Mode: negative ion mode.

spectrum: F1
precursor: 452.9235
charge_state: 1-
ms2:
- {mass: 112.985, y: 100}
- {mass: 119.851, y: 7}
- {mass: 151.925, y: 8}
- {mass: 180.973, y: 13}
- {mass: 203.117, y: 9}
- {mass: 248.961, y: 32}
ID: Reads as inorganic or metal-containing ion. (p = 0.80). Observed at 11.1 min. CE 25.

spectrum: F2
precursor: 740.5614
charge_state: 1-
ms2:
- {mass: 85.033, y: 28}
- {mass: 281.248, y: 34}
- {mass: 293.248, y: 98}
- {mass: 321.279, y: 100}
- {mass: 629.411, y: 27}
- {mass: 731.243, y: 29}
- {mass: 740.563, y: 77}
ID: Ion formula C42H79NO7P-; adduct and structure open. This scan alone may not settle the call. Observed at 11.1 min. CE 25.

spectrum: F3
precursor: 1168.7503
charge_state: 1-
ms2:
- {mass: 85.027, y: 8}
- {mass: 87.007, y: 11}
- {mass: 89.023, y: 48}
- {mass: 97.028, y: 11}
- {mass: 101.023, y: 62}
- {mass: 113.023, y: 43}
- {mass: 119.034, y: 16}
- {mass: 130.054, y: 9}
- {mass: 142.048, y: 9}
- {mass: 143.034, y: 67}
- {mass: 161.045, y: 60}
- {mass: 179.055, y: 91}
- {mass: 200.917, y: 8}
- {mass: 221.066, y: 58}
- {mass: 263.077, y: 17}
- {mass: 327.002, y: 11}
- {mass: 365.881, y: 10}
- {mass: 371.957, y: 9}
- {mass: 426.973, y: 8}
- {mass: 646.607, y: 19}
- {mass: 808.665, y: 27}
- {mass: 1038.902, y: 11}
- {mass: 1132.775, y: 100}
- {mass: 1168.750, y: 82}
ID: C60H111ClNO18-; most likely C60H111NO18 as [M+Cl]-. No structure assigned. (p = 0.74). Observed at 11.2 min. CE 25.
Fragment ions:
  m/z 143.034 C6H7O4-
  m/z 161.045 C6H9O5-
  m/z 179.055 C6H11O6-
  m/z 221.066 C8H13O7-
  m/z 263.077 C10H15O8-
  m/z 808.665 C48H90NO8-
  m/z 1132.775 C60H110NO18- loss of HCl
  m/z 1168.750 C60H111ClNO18- precursor

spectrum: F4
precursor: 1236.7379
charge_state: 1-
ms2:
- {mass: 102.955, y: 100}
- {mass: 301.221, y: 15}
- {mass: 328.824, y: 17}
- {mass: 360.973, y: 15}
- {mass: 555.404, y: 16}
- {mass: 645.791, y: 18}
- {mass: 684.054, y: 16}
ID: Best ion formula, uncertain: C61H112ClNNaO20-. Another ion of the same compound would help confirm this. Observed at 11.2 min. CE 25.

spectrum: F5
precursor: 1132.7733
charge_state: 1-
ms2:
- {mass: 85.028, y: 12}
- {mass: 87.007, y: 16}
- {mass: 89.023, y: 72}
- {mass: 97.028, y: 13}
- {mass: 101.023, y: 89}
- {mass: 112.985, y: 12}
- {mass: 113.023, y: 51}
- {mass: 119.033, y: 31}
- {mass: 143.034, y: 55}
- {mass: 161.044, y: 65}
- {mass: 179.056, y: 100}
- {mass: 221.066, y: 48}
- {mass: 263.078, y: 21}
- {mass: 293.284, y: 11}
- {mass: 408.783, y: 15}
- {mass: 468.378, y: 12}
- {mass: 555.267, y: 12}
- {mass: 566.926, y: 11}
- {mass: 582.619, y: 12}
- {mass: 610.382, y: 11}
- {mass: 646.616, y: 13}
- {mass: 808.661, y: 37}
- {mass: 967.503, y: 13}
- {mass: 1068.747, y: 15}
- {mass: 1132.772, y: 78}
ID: Best ion formula, uncertain: C60H110NO18-. Another ion of the same compound would help confirm this. Observed at 11.3 min. CE 25.

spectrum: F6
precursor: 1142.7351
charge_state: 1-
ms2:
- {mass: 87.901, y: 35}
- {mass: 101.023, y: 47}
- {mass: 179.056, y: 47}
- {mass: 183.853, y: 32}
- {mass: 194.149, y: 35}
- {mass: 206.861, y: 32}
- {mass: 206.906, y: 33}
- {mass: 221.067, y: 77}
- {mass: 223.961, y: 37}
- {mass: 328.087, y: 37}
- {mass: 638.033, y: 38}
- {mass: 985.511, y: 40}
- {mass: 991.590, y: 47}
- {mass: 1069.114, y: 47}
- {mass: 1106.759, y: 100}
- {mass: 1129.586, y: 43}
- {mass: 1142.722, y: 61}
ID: Best ion formula, uncertain: C58H109ClNO18-. This scan alone may not settle the call. Observed at 11.3 min. CE 25.

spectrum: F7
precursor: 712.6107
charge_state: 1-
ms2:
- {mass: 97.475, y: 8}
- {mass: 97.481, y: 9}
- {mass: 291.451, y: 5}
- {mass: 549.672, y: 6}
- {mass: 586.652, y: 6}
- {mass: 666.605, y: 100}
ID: Ion formula C42H82NO7-; adduct and structure open. Likely class: Sphingolipids. (p = 0.92). Observed at 11.3 min. CE 25.
Fragment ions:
  m/z 666.605 C41H80NO5- loss of CH2O2

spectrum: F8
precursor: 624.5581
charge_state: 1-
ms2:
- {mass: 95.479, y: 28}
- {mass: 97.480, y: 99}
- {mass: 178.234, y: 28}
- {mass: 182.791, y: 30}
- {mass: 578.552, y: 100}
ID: Ion formula C38H74NO5-; adduct and structure open. This scan alone may not settle the call. Some main peaks are unassigned, so the spectrum may be mixed. Observed at 11.4 min. CE 25.

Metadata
Acquired on: Thermo Q Exactive Orbitrap
Study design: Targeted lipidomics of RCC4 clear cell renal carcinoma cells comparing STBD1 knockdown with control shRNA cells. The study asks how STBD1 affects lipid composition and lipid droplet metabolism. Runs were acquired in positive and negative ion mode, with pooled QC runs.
Run type: pooled QC
Method: negative ion mode
Sample: material: Renal cancer cells (RCC4); sample source: Renal cancer cells (RCC4) Factor Value[Ion
Data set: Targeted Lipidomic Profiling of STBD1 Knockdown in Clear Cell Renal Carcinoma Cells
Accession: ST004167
